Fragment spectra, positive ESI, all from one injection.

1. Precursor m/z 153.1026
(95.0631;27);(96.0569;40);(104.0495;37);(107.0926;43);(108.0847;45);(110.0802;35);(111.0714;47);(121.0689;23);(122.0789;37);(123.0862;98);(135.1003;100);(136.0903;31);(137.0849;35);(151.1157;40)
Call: Ion formula probably C8H13N2O+. This scan alone may not settle the call. Some main peaks are unassigned, so the spectrum may be mixed. Retention 5.1 min.

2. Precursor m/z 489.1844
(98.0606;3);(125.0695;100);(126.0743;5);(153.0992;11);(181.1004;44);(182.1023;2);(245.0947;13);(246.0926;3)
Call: Ion formula probably C20H33N4O6S2+. Retention 3.7 min.
Peak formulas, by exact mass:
  125.0695 C6H9N2O+
Possible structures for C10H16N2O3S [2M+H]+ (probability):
  Cyclo(L-Pro-OMet), C[S+]([O-])CCC1NC(=O)C2CCCN2C1=O: 0.30
  something else: 0.70

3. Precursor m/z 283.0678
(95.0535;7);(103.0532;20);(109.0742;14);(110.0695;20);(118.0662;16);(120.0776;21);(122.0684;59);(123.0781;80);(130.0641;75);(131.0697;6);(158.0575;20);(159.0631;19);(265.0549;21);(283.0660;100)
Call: Precursor loses H2O to 265.0549. Ranked ion formulas (unconfirmed): C10H11N4O6+ (89% of fragment height). Top candidate: [M+H]+ of C10H10N4O6. Under C10H11N4O6+: assigned ions: 265.0549 C10H9N4O5+, 130.0641 C9H8N+, 118.0662 C8H8N+, 110.0695 C5H8N3+, 109.0742 C6H9N2+, 103.0532 C8H7+. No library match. Retention 4.6 min.

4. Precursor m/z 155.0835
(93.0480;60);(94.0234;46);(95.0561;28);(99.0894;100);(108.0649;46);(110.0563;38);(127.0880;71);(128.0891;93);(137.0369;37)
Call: Ion formula probably C7H11N2O2+. This scan alone may not settle the call. Some main peaks are unassigned, so the spectrum may be mixed. Retention 3.1 min.

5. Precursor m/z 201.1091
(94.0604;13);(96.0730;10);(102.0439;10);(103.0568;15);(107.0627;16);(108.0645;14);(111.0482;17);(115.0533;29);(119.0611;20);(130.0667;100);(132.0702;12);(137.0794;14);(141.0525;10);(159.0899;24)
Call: Low-mass fragments fit 108.0645 C3H10NO3+. No formula scored well. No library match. Retention 3.2 min.

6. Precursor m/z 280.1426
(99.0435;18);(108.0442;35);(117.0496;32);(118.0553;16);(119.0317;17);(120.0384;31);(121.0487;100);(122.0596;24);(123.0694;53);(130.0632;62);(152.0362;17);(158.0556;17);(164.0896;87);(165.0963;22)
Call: Ion formula probably C12H18N5O3+. Likely class: Purine nucleosides. Retention 4.9 min.
Peak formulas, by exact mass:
  99.0435 C5H7O2+
  108.0442 C6H6NO+
  121.0487 C5H5N4+
  122.0596 C7H8NO+
  130.0632 C9H8N+
  158.0556 C5H8N3O3+
  165.0963 C4H13N4O3+
Possible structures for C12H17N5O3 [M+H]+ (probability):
  CN(C)c1ncnc2c1ncn2C1CC(O)C(CO)O1: 0.21
  CN(C)c1ncnc2c1ncn2C1OC(CO)CC1O (in silico): 0.05
  something else: 0.74

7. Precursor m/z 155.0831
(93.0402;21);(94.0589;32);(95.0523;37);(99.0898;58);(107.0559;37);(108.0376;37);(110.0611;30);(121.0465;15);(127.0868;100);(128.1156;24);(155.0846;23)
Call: Precursor loses CO to 127.0868, CH3NO to 110.0611. Low-mass fragments fit 110.0611 C6H8NO+. No formula scored well. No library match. Retention 3.1 min.

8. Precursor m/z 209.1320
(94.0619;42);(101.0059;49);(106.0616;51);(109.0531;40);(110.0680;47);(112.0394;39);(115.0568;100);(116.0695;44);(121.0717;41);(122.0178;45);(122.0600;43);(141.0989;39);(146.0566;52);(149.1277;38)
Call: No formula scored well. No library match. Retention 4.5 min.

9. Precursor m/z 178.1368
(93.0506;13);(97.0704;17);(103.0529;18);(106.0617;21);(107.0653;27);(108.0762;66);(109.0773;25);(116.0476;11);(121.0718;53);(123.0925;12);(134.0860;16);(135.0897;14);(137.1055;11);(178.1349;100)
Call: Low-mass fragments fit 123.0925 C7H11N2+. No formula scored well. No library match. Retention 4.8 min.

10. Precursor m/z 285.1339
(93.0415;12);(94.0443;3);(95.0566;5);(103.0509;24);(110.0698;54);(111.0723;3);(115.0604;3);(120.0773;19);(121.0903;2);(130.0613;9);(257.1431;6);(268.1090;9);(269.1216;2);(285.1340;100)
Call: Ion formula probably C15H17N4O2+. Likely class: Carboxylic acids and derivatives. Retention 4.4 min.
Peak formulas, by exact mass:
  103.0509 C3H7N2O2+
  110.0698 C5H8N3+
  120.0773 C3H10N3O2+
  130.0613 C4H8N3O2+
  268.1090 C15H14N3O2+ loss of NH3
  285.1340 C15H17N4O2+ (precursor)
Possible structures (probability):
  Phe-his, NC(Cc1ccccc1)C(=O)NC(Cc1cnc[nH]1)C(=O)O as [M+H-H2O]+: 0.30
  CYCLO(-HIS-PHE), O=C1NC(Cc2cnc[nH]2)C(=O)NC1Cc1ccccc1 as [M+H]+: 0.30
  something else: 0.40

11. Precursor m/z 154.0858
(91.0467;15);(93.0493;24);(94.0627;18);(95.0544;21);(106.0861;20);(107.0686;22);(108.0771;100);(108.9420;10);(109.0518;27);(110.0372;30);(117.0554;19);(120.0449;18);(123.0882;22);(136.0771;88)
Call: Ion C8H12NO2+, likely [M+H]+ of C8H11NO2; structure open. Retention 2.8 min.

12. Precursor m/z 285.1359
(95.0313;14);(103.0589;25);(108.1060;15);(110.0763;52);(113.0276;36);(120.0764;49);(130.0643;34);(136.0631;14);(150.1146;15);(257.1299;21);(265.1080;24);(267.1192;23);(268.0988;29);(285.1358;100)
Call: Ion formula probably C15H17N4O2+. This scan alone may not settle the call. Retention 4.1 min.

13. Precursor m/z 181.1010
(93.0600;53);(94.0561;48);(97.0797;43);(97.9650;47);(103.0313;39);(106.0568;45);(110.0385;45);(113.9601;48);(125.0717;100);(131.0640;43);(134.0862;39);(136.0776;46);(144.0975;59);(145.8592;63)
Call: Precursor loses CH3NO to 136.0776. No formula scored well. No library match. Retention 3.3 min.

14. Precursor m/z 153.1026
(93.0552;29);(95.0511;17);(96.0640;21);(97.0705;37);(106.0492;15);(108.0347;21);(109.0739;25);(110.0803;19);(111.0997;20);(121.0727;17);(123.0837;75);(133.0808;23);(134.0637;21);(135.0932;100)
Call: Ion formula probably C8H13N2O+. Some main peaks are unassigned, so the spectrum may be mixed. Retention 5.1 min.

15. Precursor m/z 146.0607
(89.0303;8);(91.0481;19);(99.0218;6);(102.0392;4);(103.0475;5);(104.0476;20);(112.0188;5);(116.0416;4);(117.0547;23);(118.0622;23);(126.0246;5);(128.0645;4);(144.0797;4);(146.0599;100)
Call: Ion formula probably C9H8NO+. This scan alone may not settle the call. Retention 5.1 min.

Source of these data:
Species: Bacillus velezensis
MS platform: micrOTOF-Q II
Preparation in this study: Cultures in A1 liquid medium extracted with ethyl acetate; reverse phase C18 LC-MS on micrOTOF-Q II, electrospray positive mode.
Run details: medium: A1 liquid medium; method: C18 reverse phase, ESI positive, micrOTOF-Q II; insecticidal activity class: C; material: bacterial culture extract; extract: ethyl acetate
Title: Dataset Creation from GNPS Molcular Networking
